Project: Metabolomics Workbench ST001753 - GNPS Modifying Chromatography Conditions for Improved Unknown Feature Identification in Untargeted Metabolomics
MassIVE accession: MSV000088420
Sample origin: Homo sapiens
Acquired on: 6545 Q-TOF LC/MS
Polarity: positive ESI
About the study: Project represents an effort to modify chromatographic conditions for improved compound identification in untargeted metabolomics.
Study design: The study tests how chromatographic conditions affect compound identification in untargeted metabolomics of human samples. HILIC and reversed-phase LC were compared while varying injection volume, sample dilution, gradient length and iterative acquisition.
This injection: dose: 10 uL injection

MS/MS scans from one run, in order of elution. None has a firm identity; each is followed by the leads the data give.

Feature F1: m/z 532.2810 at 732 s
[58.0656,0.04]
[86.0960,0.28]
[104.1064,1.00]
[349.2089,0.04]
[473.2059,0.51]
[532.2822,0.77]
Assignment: Fragments with one fitting formula: 104.1064 C5H14NO+, 86.0960 C5H12N+. Formula: undetermined. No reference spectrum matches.

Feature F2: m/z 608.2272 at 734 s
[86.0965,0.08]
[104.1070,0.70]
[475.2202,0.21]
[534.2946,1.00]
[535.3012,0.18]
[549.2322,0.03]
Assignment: Fragments with one fitting formula: 104.1070 C5H14NO+, 86.0965 C5H12N+. Formula: undetermined. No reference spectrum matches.

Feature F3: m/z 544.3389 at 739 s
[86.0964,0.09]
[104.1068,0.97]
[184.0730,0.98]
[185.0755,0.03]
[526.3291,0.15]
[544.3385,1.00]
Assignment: A weak lead: LPC 20:4, C28H50NO7P, [M+H]+. Confidence 0.61.
Peak assignments: 544.3385 = precursor; 526.3291 = C28H49NO6P+ (H2O lost); 184.0730 = C5H15NO4P+; 104.1068 = C5H14NO+; 86.0964 = C5H12N+

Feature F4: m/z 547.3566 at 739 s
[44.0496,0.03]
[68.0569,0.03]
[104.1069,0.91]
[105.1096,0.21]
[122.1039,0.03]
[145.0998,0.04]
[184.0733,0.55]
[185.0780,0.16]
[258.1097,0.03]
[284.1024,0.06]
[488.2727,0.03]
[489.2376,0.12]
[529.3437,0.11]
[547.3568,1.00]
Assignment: A weak lead: LPC 20:3, C28H52NO7P, [M+H]+. The selected precursor is its M+1 isotope peak. Confidence 0.62.

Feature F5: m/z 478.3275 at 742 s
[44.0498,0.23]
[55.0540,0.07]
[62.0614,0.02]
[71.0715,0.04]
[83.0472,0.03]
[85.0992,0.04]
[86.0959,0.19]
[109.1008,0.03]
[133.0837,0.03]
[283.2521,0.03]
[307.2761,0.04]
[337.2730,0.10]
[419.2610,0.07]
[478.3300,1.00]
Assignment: Likely formula C24H48NO6P ([M+H]+, ion C24H49NO6P+). This scan alone may not settle the call. Confidence 0.71.
Peak assignments: 478.3300 = precursor; 337.2730 = C21H37O3+ (C3H12NO3P lost); 109.1008 = C8H13+; 86.0959 = C5H12N+; 55.0540 = C4H7+; 44.0498 = C2H6N+

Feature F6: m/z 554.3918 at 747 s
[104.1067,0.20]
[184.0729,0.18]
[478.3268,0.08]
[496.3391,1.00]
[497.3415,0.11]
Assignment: Ion formula probably C26H57N3O7P+. This scan alone may not settle the call. Confidence 0.71.
Peak assignments: 496.3391 = C24H51NO7P+ (C2H6N2 lost); 478.3268 = C24H49NO6P+ (C2H8N2O lost); 184.0729 = C5H15NO4P+; 104.1067 = C5H14NO+

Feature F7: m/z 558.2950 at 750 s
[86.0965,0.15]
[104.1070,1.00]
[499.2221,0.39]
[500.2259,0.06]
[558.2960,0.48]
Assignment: A weak lead: LPC 18:2, C26H50NO7P, [M+K]+. Confidence 0.58.
Peak assignments: 558.2960 = precursor; 499.2221 = C23H41KO7P+ (C3H9N lost); 104.1070 = C5H14NO+; 86.0965 = C5H12N+

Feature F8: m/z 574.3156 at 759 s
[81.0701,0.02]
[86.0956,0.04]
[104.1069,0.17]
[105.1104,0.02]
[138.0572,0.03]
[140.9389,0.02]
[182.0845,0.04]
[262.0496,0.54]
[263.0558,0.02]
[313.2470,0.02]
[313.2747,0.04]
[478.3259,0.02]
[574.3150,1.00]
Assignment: Fragments with one fitting formula: 104.1069 C5H14NO+. Formula candidates: C27H48N3O8S+, score 0.22. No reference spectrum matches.

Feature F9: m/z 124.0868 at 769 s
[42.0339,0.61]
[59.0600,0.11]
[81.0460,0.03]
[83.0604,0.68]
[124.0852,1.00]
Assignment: Formula candidates: C6H10N3+, score 0.82. Assuming C6H10N3+: fragment formulas: 83.0604 C4H7N2+, 59.0600 C2H7N2+, 42.0339 C2H4N+. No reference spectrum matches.

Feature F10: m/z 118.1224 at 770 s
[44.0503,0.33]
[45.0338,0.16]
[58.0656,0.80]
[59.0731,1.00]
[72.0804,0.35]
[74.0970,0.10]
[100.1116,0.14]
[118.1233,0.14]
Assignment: [M+H]+ of C6H15NO, probably N,N-Diethylethanolamine, CCN(CC)CCO. Confidence 0.80.
Ranked candidates for C6H15NO [M+H]+: N,N-Diethylethanolamine, CCN(CC)CCO 80%; not listed 20%
Peak assignments: 118.1233 = precursor; 100.1116 = C6H14N+ (H2O lost); 74.0970 = C4H12N+ (C2H4O lost); 72.0804 = C4H10N+ (C2H6O lost); 58.0656 = C3H8N+ (C3H8O lost); 45.0338 = C2H5O+ (C4H11N lost); 44.0503 = C2H6N+ (C4H10O lost)

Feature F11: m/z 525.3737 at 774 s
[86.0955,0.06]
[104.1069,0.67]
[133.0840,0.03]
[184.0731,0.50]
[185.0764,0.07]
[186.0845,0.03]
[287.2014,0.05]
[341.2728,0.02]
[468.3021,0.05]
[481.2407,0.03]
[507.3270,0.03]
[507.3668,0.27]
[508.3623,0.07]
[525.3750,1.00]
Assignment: The ion is C26H55NO7P+. The selected precursor is its M+1 isotope peak. Confidence 0.98.

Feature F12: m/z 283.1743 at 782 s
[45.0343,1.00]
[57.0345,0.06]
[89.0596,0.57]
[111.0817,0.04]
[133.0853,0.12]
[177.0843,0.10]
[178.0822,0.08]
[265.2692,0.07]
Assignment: Ion formula probably C12H27O7+. Another ion of the same compound would help confirm this. Confidence 0.73.
Peak assignments: 133.0853 = C6H13O3+ (C6H14O4 lost); 89.0596 = C4H9O2+ (C8H18O5 lost); 45.0343 = C2H5O+

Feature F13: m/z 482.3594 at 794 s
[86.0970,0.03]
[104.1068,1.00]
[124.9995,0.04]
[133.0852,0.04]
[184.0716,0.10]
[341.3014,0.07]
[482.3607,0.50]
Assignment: Probably LPC O-16:0, C24H52NO6P, as [M+H]+. Confidence 0.82.
Peak assignments: 482.3607 = precursor; 104.1068 = C5H14NO+

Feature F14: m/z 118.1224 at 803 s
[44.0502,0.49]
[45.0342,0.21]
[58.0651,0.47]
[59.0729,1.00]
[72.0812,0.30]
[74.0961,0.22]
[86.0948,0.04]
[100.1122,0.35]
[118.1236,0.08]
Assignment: [M+H]+ of C6H15NO, probably N,N-Diethylethanolamine, CCN(CC)CCO. Confidence 0.80.
Ranked candidates for C6H15NO [M+H]+: N,N-Diethylethanolamine, CCN(CC)CCO 80%; not listed 20%
Peak assignments: 118.1236 = precursor; 100.1122 = C6H14N+ (H2O lost); 74.0961 = C4H12N+ (C2H4O lost); 72.0812 = C4H10N+ (C2H6O lost); 58.0651 = C3H8N+ (C3H8O lost); 45.0342 = C2H5O+ (C4H11N lost); 44.0502 = C2H6N+ (C4H10O lost)

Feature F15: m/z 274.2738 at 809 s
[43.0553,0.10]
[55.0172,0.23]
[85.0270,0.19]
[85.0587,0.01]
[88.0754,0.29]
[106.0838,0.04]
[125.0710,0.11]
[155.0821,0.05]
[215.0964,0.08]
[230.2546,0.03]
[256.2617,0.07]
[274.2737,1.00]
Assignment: The ion is C16H36NO2+.

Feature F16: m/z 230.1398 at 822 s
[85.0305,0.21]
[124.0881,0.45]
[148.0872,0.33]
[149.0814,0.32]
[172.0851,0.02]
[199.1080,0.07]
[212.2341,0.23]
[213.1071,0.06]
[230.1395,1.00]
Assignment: The ion is C12H16N5+. This scan alone may not settle the call.

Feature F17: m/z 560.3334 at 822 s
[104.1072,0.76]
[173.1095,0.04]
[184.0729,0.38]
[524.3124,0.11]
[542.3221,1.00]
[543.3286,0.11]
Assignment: Probably LPC 20:4;O, C28H50NO8P, as [M+H]+. Confidence 0.79.
Peak assignments: 542.3221 = C28H49NO7P+ (H2O lost); 524.3124 = C28H47NO6P+ (2 H2O lost); 184.0729 = C5H15NO4P+; 104.1072 = C5H14NO+

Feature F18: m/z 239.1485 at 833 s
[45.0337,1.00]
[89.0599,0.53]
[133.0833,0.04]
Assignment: Likely pentaethylene glycol, OCCOCCOCCOCCOCCO or a close isomer (C10H22O6, [M+H]+). Confidence 0.80.
Ranked candidates for C10H22O6 [M+H]+: pentaethylene glycol, OCCOCCOCCOCCOCCO 33%; not listed 67%
Peak assignments: 89.0599 = C4H9O2+ (C6H14O4 lost); 45.0337 = C2H5O+ (C8H18O5 lost)

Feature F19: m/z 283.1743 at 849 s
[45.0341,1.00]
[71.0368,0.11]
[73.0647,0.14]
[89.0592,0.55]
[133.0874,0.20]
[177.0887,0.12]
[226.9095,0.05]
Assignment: [M+H]+ of C12H26O7; best candidate, uncertain: Hexaethylene glycol, OCCOCCOCCOCCOCCOCCO. Likely class: Organooxygen compounds. Confidence 0.69.
Ranked candidates for C12H26O7 [M+H]+: Hexaethylene glycol, OCCOCCOCCOCCOCCOCCO 69%; not listed 31%
Peak assignments: 89.0592 = C4H9O2+ (C8H18O5 lost); 73.0647 = C4H9O+; 45.0341 = C2H5O+

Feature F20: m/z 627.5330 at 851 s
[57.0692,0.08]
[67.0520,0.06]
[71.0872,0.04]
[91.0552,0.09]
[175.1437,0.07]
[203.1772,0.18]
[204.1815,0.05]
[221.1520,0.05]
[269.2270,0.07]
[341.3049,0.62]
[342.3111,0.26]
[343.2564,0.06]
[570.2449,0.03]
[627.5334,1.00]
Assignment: Ion formula probably C41H71O4+. This scan alone may not settle the call. Confidence 0.73.
Peak assignments: 627.5334 = precursor; 341.3049 = C21H41O3+; 269.2270 = C20H29+; 57.0692 = C4H9+

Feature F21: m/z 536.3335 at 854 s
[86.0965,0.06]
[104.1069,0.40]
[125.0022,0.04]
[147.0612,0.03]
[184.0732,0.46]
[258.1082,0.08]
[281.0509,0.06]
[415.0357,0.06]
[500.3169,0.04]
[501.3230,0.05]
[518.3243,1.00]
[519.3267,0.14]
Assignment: Likely formula C26H50NO8P ([M+H]+, ion C26H51NO8P+). Likely class: Glycerophospholipids. Confidence 0.80.
Peak assignments: 518.3243 = C26H49NO7P+ (H2O lost); 184.0732 = C5H15NO4P+; 104.1069 = C5H14NO+; 86.0965 = C5H12N+

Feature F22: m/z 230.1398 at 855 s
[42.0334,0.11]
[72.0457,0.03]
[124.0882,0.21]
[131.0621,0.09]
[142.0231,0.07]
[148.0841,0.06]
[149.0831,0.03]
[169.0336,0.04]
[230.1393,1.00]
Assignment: The ion is C12H16N5+. This scan alone may not settle the call.

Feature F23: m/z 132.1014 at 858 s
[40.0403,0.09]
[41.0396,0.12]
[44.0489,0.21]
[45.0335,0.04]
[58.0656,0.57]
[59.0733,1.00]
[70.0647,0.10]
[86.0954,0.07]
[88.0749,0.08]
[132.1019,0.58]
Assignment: Ion formula probably C6H14NO2+. This scan alone may not settle the call. Confidence 0.86.
Peak assignments: 132.1019 = precursor; 88.0749 = C4H10NO+ (C2H4O lost); 86.0954 = C5H12N+ (CH2O2 lost); 70.0647 = C4H8N+ (C2H6O2 lost); 58.0656 = C3H8N+ (C3H6O2 lost); 44.0489 = C2H6N+ (C4H8O2 lost)

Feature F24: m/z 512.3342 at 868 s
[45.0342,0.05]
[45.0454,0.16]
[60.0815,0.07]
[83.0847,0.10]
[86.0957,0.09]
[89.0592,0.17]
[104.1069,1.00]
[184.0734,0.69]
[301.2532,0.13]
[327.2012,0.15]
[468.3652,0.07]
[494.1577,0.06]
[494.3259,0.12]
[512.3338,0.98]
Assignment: A weak lead: LPC 16:0;O, C24H50NO8P, [M+H]+. Confidence 0.91.
Peak assignments: 512.3338 = precursor; 301.2532 = C21H33O+; 184.0734 = C5H15NO4P+; 104.1069 = C5H14NO+; 89.0592 = C4H9O2+; 86.0957 = C5H12N+; 83.0847 = C6H11+; 60.0815 = C3H10N+; 45.0342 = C2H5O+

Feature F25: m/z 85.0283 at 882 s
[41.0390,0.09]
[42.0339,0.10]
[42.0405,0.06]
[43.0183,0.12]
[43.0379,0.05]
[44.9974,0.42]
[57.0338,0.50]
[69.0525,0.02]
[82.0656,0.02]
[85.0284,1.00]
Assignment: Ion formula probably C4H5O2+. Possibly formed in the source. Confidence 0.87.
Peak assignments: 85.0284 = precursor; 57.0338 = C3H5O+ (CO lost); 44.9974 = CHO2+ (C3H4 lost); 43.0183 = C2H3O+ (C2H2O lost); 41.0390 = C3H5+ (CO2 lost)

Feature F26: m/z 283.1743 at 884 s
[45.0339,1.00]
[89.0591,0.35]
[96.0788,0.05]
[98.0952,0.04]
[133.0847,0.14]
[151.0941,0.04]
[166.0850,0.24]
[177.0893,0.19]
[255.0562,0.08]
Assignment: Ion formula probably C12H27O7+. Another ion of the same compound would help confirm this. Confidence 0.82.
Peak assignments: 89.0591 = C4H9O2+ (C8H18O5 lost); 45.0339 = C2H5O+

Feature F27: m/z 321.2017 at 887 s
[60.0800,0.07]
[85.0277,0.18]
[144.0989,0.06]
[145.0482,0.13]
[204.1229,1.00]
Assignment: Ion formula probably C14H29N2O6+. Confidence 0.67.
Peak assignments: 204.1229 = C9H18NO4+ (C5H11NO2 lost); 85.0277 = C4H5O2+; 60.0800 = C3H10N+

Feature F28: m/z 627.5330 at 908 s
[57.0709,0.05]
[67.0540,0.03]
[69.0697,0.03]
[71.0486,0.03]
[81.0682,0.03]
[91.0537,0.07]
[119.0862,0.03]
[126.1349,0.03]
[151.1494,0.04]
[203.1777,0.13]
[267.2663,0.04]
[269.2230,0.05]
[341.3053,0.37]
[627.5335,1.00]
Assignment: Fragments with one fitting formula: 91.0537 C7H7+, 69.0697 C5H9+, 67.0540 C5H7+. Formula: undetermined. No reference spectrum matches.

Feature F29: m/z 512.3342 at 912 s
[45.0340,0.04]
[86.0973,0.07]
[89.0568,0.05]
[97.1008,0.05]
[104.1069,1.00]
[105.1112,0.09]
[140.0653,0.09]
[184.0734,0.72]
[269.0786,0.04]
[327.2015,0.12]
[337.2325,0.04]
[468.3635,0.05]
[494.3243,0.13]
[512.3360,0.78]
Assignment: A weak lead: LPC 16:0;O, C24H50NO8P, [M+H]+. Confidence 0.94.
Peak assignments: 512.3360 = precursor; 494.3243 = C24H49NO7P+ (H2O lost); 269.0786 = C9H18O7P+; 184.0734 = C5H15NO4P+; 104.1069 = C5H14NO+; 97.1008 = C7H13+; 86.0973 = C5H12N+
